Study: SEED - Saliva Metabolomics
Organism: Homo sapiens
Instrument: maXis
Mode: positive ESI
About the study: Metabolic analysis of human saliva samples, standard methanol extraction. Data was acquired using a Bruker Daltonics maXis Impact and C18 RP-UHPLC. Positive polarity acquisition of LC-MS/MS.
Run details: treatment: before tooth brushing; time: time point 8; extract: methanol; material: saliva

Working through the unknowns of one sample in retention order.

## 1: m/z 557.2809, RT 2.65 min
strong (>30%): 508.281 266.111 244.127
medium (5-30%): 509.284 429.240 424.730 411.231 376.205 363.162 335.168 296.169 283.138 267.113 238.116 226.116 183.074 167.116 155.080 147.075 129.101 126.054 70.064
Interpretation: Small ions: 70.064 C4H8N+.

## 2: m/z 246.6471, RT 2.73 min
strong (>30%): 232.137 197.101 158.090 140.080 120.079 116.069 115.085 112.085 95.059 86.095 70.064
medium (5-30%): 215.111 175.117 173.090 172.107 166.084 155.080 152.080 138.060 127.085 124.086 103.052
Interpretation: Not annotated.

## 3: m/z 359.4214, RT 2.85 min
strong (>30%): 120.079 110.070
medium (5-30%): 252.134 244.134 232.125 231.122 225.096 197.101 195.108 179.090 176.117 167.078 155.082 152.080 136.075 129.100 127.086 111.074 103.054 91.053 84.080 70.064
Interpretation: Small ions: 103.054 C8H7+, 84.080 C5H10N+, 70.064 C4H8N+.

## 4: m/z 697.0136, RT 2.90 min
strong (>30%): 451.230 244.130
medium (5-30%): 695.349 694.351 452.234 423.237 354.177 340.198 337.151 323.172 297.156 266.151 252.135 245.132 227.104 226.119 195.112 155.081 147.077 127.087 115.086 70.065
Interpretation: Small ions: 115.086 C5H11N2O+, 70.065 C4H8N+.

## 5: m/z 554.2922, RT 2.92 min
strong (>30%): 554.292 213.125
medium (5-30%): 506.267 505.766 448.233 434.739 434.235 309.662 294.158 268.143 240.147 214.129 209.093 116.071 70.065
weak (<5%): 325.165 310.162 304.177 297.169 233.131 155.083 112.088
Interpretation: Small ions: 116.071 C5H10NO2+, 70.065 C4H8N+.

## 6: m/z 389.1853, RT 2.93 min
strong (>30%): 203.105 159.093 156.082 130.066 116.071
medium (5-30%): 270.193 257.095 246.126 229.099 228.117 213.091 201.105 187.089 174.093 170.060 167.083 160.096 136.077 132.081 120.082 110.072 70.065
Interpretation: Small ions: 156.082 C11H10N+, 136.077 C8H10NO+, 132.081 C9H10N+, 130.066 C9H8N+, 116.071 C5H10NO2+, 70.065 C4H8N+.

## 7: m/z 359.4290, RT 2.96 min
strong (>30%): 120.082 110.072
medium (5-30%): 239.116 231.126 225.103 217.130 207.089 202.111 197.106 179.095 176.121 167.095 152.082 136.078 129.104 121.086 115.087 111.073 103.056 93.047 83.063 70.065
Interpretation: Small ions: 120.082 C8H10N+, 115.087 C5H11N2O+, 70.065 C4H8N+.

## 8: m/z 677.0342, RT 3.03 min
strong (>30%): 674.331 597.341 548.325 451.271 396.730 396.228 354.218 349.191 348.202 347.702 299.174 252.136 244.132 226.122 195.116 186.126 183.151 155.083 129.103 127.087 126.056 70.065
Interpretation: Small ions: 127.087 C6H11N2O+, 70.065 C4H8N+.

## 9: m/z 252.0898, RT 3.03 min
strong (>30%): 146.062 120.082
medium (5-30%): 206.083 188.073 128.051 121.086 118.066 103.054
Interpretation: Small ions: 118.066 C8H8N+, 103.054 C8H7+.

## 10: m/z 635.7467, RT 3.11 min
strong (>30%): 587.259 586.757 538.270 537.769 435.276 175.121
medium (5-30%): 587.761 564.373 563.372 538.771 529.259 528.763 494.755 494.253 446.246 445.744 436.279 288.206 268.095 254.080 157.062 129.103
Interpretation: Precursor loses H3PO4 to 537.769.

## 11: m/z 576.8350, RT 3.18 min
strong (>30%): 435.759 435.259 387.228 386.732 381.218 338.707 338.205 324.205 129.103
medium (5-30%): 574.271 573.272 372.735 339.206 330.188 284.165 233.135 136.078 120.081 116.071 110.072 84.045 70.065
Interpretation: Small ions: 120.081 C8H10N+, 116.071 C5H10NO2+, 84.045 C4H6NO+, 70.065 C4H8N+.

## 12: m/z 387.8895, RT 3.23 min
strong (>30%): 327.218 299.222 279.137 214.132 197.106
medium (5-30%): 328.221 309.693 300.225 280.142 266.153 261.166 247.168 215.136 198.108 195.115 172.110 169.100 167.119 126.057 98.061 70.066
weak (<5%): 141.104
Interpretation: Small ions: 98.061 C5H8NO+, 70.066 C4H8N+.

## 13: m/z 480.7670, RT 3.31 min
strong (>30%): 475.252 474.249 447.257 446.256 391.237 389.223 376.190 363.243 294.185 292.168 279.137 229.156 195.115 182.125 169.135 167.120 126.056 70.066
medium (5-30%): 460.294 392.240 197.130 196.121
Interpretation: Small ions: 126.056 C6H8NO2+, 70.066 C4H8N+.

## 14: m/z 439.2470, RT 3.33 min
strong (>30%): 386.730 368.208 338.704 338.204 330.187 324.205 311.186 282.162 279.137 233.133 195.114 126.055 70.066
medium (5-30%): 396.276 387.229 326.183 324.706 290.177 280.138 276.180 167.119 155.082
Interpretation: Small ions: 70.066 C4H8N+.

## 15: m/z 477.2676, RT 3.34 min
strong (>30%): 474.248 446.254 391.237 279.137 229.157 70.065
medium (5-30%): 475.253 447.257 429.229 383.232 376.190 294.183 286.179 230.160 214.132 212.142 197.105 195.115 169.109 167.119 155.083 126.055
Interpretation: Small ions: 167.119 C9H15N2O+, 70.065 C4H8N+.

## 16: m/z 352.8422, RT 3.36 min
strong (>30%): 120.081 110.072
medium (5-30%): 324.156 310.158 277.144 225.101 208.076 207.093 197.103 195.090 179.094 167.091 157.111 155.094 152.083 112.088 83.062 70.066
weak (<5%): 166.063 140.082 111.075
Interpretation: Small ions: 120.081 C8H10N+, 70.066 C4H8N+.

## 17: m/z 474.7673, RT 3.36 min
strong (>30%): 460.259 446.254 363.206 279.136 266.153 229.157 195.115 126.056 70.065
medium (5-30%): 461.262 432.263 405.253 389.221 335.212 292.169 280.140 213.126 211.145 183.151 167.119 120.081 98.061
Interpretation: Small ions: 120.081 C8H10N+, 70.065 C4H8N+.

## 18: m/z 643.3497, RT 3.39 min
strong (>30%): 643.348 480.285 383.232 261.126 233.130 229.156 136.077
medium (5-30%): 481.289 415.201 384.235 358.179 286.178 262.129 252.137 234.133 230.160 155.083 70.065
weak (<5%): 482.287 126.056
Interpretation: Best ion formula, uncertain: C27H56NaO15+. This ion alone may not settle the call.

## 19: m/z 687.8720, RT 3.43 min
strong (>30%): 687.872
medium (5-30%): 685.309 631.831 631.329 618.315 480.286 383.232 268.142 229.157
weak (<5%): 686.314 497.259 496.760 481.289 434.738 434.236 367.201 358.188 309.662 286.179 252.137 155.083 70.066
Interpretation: Small ions: 70.066 C4H8N+.

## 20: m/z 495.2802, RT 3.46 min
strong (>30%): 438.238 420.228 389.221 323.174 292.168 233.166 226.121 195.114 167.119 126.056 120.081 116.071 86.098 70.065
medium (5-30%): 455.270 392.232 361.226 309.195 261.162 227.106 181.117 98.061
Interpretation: Small ions: 120.081 C8H10N+, 116.071 C5H10NO2+, 98.061 C5H8NO+, 86.098 C5H12N+, 70.065 C4H8N+.

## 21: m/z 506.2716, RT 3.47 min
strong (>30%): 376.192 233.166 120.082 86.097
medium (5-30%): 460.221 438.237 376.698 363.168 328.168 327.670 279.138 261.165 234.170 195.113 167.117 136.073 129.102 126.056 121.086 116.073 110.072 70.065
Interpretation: Formula candidates: C22H40N3O10+ (score 0.09, explains 78%). Small ions: 126.056 C6H8NO2+, 120.082 C8H10N+, 86.097 C5H12N+, 70.065 C4H8N+.

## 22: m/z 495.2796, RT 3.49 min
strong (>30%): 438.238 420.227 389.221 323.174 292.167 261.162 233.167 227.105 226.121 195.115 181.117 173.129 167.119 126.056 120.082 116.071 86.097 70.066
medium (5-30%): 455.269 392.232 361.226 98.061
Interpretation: Small ions: 167.119 C9H15N2O+, 126.056 C6H8NO2+, 120.082 C8H10N+, 116.071 C5H10NO2+, 98.061 C5H8NO+, 86.097 C5H12N+, 70.066 C4H8N+.
